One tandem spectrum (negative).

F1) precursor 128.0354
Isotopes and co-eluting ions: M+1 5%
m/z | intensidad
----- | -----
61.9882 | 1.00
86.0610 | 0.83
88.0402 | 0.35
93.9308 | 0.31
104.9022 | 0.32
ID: Ion formula probably C5H6NO3-. Much of the strong signal is not assigned to this ion. Eluted at 332 s. Collision energy 57.

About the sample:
Species named by the depositors: Eggerthella lenta
MS platform: Thermo Q Exactive HF hybrid Orbitrap
This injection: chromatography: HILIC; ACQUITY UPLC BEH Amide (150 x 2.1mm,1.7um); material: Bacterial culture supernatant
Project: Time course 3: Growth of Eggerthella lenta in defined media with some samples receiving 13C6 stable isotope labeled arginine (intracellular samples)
